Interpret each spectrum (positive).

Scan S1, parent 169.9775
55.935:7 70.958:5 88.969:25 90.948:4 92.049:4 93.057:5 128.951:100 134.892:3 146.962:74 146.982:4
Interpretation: Reads as inorganic or metal-containing ion. Estimated probability 0.80. tR 10.1 min.

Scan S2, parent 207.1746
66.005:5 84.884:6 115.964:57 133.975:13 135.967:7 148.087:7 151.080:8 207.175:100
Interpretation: Best ion formula, uncertain: C14H23O+. The call may need more than this one scan. tR 10.2 min.

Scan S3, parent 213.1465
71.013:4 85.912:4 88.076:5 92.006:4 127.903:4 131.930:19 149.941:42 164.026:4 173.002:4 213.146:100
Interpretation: Reads as inorganic or metal-containing ion. Estimated probability 0.80. tR 10.2 min.

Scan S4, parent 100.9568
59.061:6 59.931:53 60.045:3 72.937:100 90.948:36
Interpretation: Reads as inorganic or metal-containing ion. Estimated probability 0.80. tR 10.2 min.

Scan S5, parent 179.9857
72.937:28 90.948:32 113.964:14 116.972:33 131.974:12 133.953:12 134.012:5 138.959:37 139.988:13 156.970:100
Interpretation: Reads as iron adduct ion (FeC5H6N3O+). Estimated probability 0.94. tR 10.1 min.

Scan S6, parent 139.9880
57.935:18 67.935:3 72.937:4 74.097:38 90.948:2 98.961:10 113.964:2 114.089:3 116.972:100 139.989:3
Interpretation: Reads as inorganic or metal-containing ion. A better scan would help confirm this. Estimated probability 0.77. tR 10.2 min.

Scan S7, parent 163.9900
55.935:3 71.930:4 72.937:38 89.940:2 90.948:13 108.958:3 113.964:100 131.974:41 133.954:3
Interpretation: Reads as inorganic or metal-containing ion. Estimated probability 0.80. tR 10.3 min.

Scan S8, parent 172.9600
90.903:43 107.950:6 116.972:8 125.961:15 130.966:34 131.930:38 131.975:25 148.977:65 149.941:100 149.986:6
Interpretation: Reads as inorganic or metal-containing ion. Estimated probability 0.80. tR 10.1 min.

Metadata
Mass spectrometer: Q Exactive
Sample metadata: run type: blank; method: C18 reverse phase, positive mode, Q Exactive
Project: ONR Primary - Stool
Tags: GNPS, stool, sleep, metabolomics
